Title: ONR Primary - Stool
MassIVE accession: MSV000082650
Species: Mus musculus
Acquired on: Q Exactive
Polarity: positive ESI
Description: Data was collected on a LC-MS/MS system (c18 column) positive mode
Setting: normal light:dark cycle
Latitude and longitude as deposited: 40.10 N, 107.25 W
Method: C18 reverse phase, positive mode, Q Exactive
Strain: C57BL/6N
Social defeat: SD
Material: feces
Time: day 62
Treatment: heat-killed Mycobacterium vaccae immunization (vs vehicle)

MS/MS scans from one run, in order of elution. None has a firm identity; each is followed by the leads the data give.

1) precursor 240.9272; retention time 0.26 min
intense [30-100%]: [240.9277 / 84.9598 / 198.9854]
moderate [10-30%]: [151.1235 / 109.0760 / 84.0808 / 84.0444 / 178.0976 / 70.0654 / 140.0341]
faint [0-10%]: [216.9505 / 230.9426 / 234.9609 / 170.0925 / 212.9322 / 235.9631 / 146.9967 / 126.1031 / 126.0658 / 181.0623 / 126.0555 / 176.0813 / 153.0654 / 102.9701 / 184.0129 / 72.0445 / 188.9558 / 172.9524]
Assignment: Precursor loses CO to 212.9322. No formula scored well. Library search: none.

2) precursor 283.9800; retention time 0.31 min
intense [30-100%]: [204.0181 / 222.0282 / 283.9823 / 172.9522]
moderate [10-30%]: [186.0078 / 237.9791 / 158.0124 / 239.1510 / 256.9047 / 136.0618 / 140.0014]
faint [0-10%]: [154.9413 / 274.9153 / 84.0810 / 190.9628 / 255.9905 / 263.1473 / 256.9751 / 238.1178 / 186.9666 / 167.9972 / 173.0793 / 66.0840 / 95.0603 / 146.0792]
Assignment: No formula scored well. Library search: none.

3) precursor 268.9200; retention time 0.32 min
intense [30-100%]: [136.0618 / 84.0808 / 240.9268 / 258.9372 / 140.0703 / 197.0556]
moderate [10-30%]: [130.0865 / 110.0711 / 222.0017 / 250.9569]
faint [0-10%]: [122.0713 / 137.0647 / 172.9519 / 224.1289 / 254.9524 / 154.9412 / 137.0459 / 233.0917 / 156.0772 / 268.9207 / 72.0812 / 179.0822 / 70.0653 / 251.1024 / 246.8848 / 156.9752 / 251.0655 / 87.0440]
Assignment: No formula scored well. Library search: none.

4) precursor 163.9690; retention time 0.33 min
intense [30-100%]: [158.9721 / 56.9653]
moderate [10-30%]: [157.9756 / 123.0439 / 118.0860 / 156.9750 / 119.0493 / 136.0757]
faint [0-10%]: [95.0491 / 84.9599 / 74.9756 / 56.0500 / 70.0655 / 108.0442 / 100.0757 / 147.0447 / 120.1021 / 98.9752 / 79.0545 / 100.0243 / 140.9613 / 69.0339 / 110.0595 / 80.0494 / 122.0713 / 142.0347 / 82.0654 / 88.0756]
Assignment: No formula scored well. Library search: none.

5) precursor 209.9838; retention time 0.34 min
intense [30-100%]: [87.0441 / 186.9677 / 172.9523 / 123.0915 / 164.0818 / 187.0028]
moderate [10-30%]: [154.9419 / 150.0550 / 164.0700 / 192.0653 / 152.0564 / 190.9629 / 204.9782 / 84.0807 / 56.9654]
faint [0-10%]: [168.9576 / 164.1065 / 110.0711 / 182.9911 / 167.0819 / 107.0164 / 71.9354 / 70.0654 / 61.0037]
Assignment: No formula scored well. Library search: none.

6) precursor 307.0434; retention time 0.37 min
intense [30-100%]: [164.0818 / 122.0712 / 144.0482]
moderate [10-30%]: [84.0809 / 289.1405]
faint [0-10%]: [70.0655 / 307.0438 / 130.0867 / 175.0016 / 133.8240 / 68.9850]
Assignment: Low-mass fragments fit 130.0867 C6H12NO2+, 122.0712 C6H8N3+, 84.0809 C5H10N+, 70.0655 C4H8N+. Possible markers: 84.0809 (lysine or pipecolate immonium). No formula scored well. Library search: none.

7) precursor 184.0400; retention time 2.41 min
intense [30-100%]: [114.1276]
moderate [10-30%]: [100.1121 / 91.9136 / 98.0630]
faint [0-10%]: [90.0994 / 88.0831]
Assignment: No formula scored well. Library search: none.

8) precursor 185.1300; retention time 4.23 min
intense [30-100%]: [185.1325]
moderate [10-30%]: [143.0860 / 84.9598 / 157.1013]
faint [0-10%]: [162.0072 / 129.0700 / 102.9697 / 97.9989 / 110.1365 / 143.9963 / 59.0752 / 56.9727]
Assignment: No formula scored well. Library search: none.

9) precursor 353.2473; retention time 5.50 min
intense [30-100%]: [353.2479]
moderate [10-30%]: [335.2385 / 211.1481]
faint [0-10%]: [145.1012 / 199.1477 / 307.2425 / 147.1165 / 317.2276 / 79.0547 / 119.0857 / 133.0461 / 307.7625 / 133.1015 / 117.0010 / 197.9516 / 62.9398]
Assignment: Likely formula C24H36O4 ([M+H-2H2O]+, ion C24H33O2+). Class: Steroids and steroid derivatives. Estimated probability 0.76.
Chance of each structure: 50% 3,12-Diketocholanic acid, CC(CCC(=O)O)C1CCC2C3CCC4CC(=O)CCC4(C)C3CC(=O)C12C as [M+H-2H2O]+ | 13% 3-Oxo-5beta-chola-7,11-dien-24-oic Acid, CC(CCC(=O)O)C1CCC2C3=CCC4CC(=O)CCC4(C)C3C=CC21C as [M+H-H2O]+ | 6% 7,12-Dioxo-5beta-cholan-24-oic acid, CC(CCC(=O)O)C1CCC2C3C(=O)CC4CCCCC4(C)C3CC(=O)C12C as [M+H-2H2O]+ | 5% 3,6-Diketocholanic acid, CC(CCC(=O)O)C1CCC2C3CC(=O)C4CC(=O)CCC4(C)C3CCC12C as [M+H-2H2O]+ | 3% 3,7-Diketocholanic acid, CC(CCC(=O)O)C1CCC2C3C(=O)CC4CC(=O)CCC4(C)C3CCC12C as [M+H-2H2O]+ | 23% other
Assigned peaks: 353.2479 = precursor | 317.2276 = C24H29+ (2 H2O lost) | 307.2425 = C23H31+ (CH2O2 lost) | 211.1481 = C16H19+ (C8H14O2 lost) | 199.1477 = C15H19+ (C9H14O2 lost) | 147.1165 = C11H15+ | 145.1012 = C11H13+ | 133.1015 = C10H13+ | 119.0857 = C9H11+ | 79.0547 = C6H7+

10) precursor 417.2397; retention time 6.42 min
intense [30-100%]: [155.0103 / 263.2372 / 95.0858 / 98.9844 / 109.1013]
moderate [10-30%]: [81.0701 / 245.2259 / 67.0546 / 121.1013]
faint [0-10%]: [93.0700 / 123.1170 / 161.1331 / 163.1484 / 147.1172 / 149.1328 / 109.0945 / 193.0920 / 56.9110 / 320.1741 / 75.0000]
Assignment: Ion formula probably C21H38O6P+. Estimated probability 0.64.
Chance of each structure for C21H37O6P [M+H]+: 43% CPA(18:2(9Z,12Z)/0:0), CCCCCC=CCC=CCCCCCCCC(=O)OCC1COP(=O)(O)O1 | 57% other
Assigned peaks: 263.2372 = C18H31O+ (C3H7O5P lost) | 245.2259 = C18H29+ (C3H9O6P lost) | 163.1484 = C12H19+ | 161.1331 = C12H17+ | 155.0103 = C3H8O5P+ | 149.1328 = C11H17+ | 147.1172 = C11H15+ | 123.1170 = C9H15+ | 121.1013 = C9H13+ | 109.1013 = C8H13+ | 98.9844 = H4O4P+ | 95.0858 = C7H11+ | 93.0700 = C7H9+ | 81.0701 = C6H9+ | 67.0546 = C5H7+

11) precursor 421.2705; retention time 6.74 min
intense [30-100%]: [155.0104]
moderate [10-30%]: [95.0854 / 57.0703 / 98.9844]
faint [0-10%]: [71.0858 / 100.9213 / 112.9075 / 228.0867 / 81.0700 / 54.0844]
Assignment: Ion formula probably C21H42O6P+. Estimated probability 0.74.
Chance of each structure for C21H41O6P [M+H]+: 26% CPA(18:0/0:0), CCCCCCCCCCCCCCCCCC(=O)OCC1COP(=O)(O)O1 | 74% other
Assigned peaks: 155.0104 = C3H8O5P+ | 98.9844 = H4O4P+ | 95.0854 = C7H11+ | 81.0700 = C6H9+ | 71.0858 = C5H11+ | 57.0703 = C4H9+

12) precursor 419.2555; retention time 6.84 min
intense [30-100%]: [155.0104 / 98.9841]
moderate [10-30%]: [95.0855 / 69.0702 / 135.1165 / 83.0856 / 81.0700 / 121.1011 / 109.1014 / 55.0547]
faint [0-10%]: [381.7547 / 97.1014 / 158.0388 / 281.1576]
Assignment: Ion formula C21H40O6P+; adduct and structure open. Class: Glycerophospholipids. Estimated probability 0.95.
Assigned peaks: 155.0104 = C3H8O5P+ | 135.1165 = C10H15+ | 121.1011 = C9H13+ | 109.1014 = C8H13+ | 98.9841 = H4O4P+ | 97.1014 = C7H13+ | 95.0855 = C7H11+ | 83.0856 = C6H11+ | 81.0700 = C6H9+ | 69.0702 = C5H9+ | 55.0547 = C4H7+

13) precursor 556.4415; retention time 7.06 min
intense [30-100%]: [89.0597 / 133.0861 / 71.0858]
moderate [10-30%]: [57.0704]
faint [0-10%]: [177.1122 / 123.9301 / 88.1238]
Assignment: [M+NH4]+ of C28H58O9; a weak lead is Octaethylene glycol monododecyl ether, CCCCCCCCCCCCOCCOCCOCCOCCOCCOCCOCCOCCO or something close to it. Estimated probability 0.69.
Chance of each structure for C28H58O9 [M+NH4]+: 69% Octaethylene glycol monododecyl ether, CCCCCCCCCCCCOCCOCCOCCOCCOCCOCCOCCOCCO | 31% other
Assigned peaks: 177.1122 = C8H17O4+ | 133.0861 = C6H13O3+ | 89.0597 = C4H9O2+ | 71.0858 = C5H11+ | 57.0704 = C4H9+
